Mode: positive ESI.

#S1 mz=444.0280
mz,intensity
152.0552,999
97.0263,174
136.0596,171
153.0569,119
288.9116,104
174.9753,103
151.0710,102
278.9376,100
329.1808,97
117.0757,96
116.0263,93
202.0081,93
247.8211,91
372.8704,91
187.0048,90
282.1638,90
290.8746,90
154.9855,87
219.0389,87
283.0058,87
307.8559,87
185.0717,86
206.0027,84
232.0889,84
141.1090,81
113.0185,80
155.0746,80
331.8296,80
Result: Tentative composition C10H16N5O11P2+. Retention time: 51 s.
Ranked candidates for C10H15N5O11P2 [M+H]+: Guanosine diphosphate, Nc1nc(=O)c2ncn(C3OC(COP(=O)(O)OP(=O)(O)O)C(O)C3O)c2[nH]1 0.28; Nc1nc2c(ncn2C2OC(COP(=O)(O)O)C(OP(=O)(O)O)C2O)c(=O)[nH]1 0.09; Nc1[nH]c(=O)nc2c1ncn2C1OC(COP(=O)(O)OP(=O)(O)O)C(O)C1O 0.03; other 0.60
Assigned peaks: 136.0596 = C4H10NO4+; 151.0710 = C4H11N2O4+; 202.0081 = C5H4N3O6+

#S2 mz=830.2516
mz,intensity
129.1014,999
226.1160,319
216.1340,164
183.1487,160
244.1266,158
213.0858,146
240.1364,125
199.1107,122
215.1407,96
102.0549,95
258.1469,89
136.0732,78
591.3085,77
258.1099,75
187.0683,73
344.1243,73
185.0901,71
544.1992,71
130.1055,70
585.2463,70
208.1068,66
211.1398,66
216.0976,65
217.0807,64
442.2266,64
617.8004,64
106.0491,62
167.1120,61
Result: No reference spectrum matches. No formula scored well. Low-mass fragments fit 106.0491 C3H8NO3+, 102.0549 C4H8NO2+. Retention time: 228 s.

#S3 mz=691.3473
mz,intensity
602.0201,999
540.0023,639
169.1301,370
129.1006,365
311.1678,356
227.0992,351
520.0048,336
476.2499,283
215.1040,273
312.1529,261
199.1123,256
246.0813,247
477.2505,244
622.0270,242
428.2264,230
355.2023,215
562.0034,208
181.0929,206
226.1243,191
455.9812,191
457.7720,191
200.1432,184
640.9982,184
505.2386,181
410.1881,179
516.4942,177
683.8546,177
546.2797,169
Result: Tentative composition C32H48N7O10+. The selected precursor is its M+1 isotope peak. Retention time: 239 s.

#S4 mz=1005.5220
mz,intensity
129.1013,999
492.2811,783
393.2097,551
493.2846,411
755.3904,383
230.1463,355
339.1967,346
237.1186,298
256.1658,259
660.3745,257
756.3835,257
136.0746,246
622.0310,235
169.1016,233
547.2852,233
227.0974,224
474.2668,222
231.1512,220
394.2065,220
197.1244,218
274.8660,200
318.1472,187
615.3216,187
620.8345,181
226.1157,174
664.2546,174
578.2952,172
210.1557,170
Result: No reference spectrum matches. No formula scored well. Low-mass fragments fit 169.1016 C13H13+. Retention time: 256 s.

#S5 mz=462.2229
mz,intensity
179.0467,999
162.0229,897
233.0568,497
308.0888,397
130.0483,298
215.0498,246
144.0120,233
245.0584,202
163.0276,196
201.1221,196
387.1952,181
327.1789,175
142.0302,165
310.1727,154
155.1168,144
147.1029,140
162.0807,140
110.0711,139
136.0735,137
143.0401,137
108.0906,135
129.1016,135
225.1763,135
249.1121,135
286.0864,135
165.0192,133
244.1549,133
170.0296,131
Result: Tentatively CCCCCCCCCC(=O)NC(CCC(=O)NC(CS)C(=O)NCC(=O)O)C(=O)O or a related isomer (C20H35N3O7S, [M+H]+). Class: Carboxylic acids and derivatives. This scan alone may not settle the call. Retention time: 267 s.
Assigned peaks: 110.0711 = C5H8N3+; 130.0483 = C5H8NO3+; 144.0120 = C5H6NO2S+; 155.1168 = C8H15N2O+; 170.0296 = C3H8NO7+; 179.0467 = C5H11N2O3S+; 201.1221 = C9H17N2O3+; 244.1549 = C12H22NO4+; 249.1121 = C14H17O4+; 308.0888 = C10H18N3O6S+; 327.1789 = C17H27O6+; 387.1952 = C18H31N2O5S+ (C2H5NO2 lost)

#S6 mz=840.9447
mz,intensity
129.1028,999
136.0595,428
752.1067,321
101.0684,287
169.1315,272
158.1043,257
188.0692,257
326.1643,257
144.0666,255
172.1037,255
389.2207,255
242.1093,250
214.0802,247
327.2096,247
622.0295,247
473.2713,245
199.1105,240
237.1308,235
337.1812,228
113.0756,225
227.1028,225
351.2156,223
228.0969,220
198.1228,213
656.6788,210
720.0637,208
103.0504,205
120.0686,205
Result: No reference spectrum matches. No formula scored well. Retention time: 277 s.

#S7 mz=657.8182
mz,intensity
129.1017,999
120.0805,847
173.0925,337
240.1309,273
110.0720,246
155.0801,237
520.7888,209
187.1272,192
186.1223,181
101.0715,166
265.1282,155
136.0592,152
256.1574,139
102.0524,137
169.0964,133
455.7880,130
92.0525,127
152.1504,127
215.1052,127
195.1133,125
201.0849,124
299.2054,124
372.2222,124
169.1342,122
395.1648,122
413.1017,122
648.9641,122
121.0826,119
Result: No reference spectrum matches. No formula scored well. Low-mass fragments fit 169.1342 C9H17N2O+, 101.0715 C4H9N2O+. Retention time: 279 s.

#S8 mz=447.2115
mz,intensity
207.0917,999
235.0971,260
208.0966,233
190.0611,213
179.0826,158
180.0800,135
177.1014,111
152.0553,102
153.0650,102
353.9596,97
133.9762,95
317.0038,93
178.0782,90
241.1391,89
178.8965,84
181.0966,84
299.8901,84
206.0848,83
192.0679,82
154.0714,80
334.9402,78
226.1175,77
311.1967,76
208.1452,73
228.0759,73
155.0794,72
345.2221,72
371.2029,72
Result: [M+H]+ of C24H26N6O3, probably Olmesartan, CCCc1nc(C(C)(C)O)c(C(=O)O)n1Cc1ccc(-c2ccccc2-c2nn[nH]n2)cc1. Retention time: 282 s.
Ranked candidates for C24H26N6O3 [M+H]+: Olmesartan, CCCc1nc(C(C)(C)O)c(C(=O)O)n1Cc1ccc(-c2ccccc2-c2nn[nH]n2)cc1 0.84; CCCCc1c(C(=O)O)n(CC)c(=O)n1Cc1ccc(-c2ccccc2-c2nn[nH]n2)cc1 0.03; other 0.13
Assigned peaks: 152.0553 = C5H6N5O+; 153.0650 = C7H9N2O2+; 154.0714 = C5H8N5O+; 177.1014 = C10H13N2O+; 180.0800 = C13H10N+; 181.0966 = C9H13N2O2+; 190.0611 = C9H8N3O2+; 207.0917 = C14H11N2+; 226.1175 = C10H16N3O3+; 228.0759 = C12H10N3O2+; 235.0971 = C14H11N4+; 241.1391 = C9H17N6O2+; 311.1967 = C17H23N6+

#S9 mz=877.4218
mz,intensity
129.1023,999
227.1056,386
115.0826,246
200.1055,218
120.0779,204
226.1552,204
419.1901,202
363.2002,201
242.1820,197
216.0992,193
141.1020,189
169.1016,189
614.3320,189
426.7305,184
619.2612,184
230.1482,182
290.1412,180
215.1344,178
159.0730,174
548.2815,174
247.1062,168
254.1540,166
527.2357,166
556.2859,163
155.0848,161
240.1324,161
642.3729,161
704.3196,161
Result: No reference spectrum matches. No formula scored well. Low-mass fragments fit 169.1016 C13H13+, 155.0848 C12H11+. Retention time: 282 s.

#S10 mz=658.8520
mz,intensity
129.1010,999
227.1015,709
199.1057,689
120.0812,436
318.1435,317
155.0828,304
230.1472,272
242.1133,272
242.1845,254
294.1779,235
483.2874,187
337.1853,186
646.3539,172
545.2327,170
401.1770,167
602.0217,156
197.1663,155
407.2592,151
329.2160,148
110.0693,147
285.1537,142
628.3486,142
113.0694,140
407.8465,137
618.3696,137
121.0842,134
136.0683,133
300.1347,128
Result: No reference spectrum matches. No formula scored well. Retention time: 287 s.

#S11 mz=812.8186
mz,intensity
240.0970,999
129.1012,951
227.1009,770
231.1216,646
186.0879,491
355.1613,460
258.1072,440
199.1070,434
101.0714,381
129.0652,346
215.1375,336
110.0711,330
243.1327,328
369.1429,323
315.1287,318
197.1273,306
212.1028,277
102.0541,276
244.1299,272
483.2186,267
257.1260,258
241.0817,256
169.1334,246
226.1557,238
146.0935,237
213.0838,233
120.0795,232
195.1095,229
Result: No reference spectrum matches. No formula scored well. Low-mass fragments fit 102.0541 C4H8NO2+, 101.0714 C4H9N2O+. Retention time: 311 s.

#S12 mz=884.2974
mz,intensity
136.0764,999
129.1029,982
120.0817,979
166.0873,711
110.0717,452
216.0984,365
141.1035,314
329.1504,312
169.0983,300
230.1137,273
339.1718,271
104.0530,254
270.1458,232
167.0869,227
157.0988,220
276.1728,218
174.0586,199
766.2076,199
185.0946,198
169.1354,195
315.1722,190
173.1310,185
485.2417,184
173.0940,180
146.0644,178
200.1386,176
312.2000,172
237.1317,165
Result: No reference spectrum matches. No formula scored well. Low-mass fragments fit 136.0764 C8H10NO+. Retention time: 322 s.

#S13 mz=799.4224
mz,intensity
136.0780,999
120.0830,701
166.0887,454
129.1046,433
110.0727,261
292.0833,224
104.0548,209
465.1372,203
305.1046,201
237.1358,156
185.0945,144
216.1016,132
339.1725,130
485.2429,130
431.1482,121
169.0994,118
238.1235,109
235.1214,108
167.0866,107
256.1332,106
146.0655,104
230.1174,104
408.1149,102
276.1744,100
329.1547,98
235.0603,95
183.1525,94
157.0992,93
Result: Tentative composition C36H55N12O9+. Much of the strong signal is not assigned to this ion. Retention time: 323 s.

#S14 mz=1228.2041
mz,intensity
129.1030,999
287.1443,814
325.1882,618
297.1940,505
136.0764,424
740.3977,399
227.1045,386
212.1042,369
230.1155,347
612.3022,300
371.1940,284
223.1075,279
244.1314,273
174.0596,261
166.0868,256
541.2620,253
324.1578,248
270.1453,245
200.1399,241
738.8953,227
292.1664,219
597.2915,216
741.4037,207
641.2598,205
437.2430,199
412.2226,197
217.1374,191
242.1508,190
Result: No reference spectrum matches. No formula scored well. Low-mass fragments fit 136.0764 C8H10NO+. Retention time: 325 s.

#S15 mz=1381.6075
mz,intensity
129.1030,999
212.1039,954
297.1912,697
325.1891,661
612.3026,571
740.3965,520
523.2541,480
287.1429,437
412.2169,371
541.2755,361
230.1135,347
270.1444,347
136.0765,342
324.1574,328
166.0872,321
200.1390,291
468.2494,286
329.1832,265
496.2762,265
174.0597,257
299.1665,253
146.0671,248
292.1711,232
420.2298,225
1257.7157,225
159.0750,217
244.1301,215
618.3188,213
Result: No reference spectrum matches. No formula scored well. Low-mass fragments fit 136.0765 C8H10NO+. Retention time: 325 s.

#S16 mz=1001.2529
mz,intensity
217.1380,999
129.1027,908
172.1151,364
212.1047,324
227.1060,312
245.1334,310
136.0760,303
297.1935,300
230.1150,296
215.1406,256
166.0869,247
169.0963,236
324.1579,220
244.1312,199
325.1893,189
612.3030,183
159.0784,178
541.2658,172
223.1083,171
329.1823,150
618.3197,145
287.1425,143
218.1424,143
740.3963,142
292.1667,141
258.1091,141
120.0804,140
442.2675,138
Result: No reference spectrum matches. No formula scored well. Retention time: 326 s.

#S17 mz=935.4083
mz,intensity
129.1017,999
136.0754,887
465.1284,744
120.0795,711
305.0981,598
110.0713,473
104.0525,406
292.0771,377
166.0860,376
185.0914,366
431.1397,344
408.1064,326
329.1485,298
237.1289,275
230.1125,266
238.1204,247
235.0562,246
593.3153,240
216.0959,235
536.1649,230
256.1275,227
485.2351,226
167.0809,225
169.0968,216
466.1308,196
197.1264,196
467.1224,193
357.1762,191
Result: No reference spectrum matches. No formula scored well. Retention time: 327 s.

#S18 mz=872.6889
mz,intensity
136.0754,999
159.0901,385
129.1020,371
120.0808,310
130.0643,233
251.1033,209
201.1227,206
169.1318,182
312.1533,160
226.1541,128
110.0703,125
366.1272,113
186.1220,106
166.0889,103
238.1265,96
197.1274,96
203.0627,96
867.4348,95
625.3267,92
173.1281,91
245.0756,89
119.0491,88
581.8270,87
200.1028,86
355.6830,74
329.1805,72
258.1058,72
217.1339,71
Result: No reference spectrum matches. No formula scored well. Retention time: 328 s.

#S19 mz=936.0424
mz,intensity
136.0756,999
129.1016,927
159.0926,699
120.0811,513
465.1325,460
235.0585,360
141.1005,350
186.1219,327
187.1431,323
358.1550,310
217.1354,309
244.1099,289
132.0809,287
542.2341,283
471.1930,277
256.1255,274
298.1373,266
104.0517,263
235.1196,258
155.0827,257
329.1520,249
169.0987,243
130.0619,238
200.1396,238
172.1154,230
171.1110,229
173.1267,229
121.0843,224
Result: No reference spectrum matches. No formula scored well. Low-mass fragments fit 132.0809 C9H10N+. Retention time: 358 s.

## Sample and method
Species: Homo sapiens
MS platform: maXis
Preparation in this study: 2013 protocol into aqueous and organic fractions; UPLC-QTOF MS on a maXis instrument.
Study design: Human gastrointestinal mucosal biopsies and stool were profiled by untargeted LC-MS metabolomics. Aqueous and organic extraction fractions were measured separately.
Method: aqueous extract, maXis
Material: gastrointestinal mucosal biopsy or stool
Data set: Human dataset
Tags: Human, Gastrointestinal tract
Repository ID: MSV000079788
